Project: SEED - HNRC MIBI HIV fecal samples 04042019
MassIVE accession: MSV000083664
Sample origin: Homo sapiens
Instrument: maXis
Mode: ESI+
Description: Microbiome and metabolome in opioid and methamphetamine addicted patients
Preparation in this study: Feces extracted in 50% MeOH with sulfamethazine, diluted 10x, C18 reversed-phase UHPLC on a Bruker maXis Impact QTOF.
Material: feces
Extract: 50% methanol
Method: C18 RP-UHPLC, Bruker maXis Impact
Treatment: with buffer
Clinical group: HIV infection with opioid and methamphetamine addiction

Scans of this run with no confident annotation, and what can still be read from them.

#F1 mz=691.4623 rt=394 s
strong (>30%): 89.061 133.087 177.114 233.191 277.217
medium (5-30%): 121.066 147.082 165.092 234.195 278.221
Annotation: Ion formula probably C36H67O12+. Another ion of the same compound would help confirm this.

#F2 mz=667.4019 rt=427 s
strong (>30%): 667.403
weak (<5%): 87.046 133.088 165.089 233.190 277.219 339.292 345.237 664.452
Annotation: The ion is C34H60NaO11+. Another ion of the same compound would help confirm this.

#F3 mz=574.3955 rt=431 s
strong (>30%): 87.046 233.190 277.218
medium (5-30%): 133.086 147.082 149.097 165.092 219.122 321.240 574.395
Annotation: Ion C30H56NO9+, likely [M+NH4]+ of C30H52O9; structure open.
Chance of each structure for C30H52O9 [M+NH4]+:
- 0.18 CC(=O)OCCOCCOCCOCCOCCOCCOCCOc1ccc(C(C)(C)CC(C)(C)C)cc1 (in silico)
- 0.17 CCCCCCCCc1ccc(OCCOCCOCCOCCOCCOCCOCCOC(C)=O)cc1
- 0.04 CCCCCCCCc1ccc(OCCOCCOCCOCCOCCOCCOCCOCC=O)cc1
- 0.61 something else

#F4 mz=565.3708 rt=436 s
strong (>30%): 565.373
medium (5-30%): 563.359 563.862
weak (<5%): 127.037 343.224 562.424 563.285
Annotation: Ion formula probably C30H54NaO8+. This scan alone may not settle the call.

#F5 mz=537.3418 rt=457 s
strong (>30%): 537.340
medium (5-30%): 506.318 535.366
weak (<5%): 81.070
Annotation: Ion formula probably C28H50NaO8+. Another ion of the same compound would help confirm this.

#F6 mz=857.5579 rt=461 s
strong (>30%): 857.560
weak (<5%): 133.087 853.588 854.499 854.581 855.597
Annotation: Ion formula probably C44H82NaO14+. Another ion of the same compound would help confirm this.

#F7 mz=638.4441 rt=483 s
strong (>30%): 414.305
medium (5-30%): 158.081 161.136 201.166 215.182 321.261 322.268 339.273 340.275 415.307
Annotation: Fragments: 414.305 C26H40NO3+, 339.273 C24H35O+, 321.261 C24H33+, 215.182 C16H23+, 201.166 C15H21+. Ion C39H60NO6+, likely [M+H]+ of C39H59NO6; structure open.
Chance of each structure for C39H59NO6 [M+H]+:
- 0.14 CC(C)Cc1ccc(C(C)C(=O)OC2CCC3(C)C(C2)CC(O)C2C3CCC3(C)C(C(C)CCC(=O)NCC(=O)O)CCC23)cc1 (in silico)
- 0.04 CC(C)Cc1ccc(C(C)C(=O)OC2CC3CC(O)CCC3(C)C3CCC4(C)C(C(C)CCC(=O)NCC(=O)O)CCC4C23)cc1 (in silico)
- 0.82 something else

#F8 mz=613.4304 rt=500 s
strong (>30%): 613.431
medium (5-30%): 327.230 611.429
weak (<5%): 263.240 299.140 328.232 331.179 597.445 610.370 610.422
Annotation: The ion is C32H62NaO9+. Another ion of the same compound would help confirm this.

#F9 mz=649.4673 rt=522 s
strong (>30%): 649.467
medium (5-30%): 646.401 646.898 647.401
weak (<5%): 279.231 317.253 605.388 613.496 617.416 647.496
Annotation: Unknown.

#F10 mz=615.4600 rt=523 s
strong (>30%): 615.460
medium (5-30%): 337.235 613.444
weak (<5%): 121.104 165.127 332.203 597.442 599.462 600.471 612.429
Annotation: Ion formula probably C36H64NaO6+. This scan alone may not settle the call.

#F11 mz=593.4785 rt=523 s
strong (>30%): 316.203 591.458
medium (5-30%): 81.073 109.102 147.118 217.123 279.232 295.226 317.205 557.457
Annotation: Losses from the precursor: 2 H2O to 557.457. Small ions: 147.118 C11H15+, 109.102 C8H13+.

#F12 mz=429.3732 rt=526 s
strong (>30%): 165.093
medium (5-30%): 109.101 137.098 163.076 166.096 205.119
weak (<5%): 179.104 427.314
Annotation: Ion formula probably C29H49O2+. Another ion of the same compound would help confirm this.

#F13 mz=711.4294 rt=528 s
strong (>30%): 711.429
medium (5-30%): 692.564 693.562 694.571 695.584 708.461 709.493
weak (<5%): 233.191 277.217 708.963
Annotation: Unassigned.

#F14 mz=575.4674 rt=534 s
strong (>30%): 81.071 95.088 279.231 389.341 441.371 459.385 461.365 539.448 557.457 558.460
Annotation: Losses from the precursor: H2O to 557.457, 2 H2O to 539.448. Fragments: 539.448 C36H59O3+, 461.365 C29H49O4+, 459.385 C30H51O3+, 81.071 C6H9+. Ion formula probably C36H63O5+.

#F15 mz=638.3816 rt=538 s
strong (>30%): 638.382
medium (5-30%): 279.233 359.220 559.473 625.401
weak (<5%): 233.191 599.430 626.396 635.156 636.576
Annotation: Not annotated.
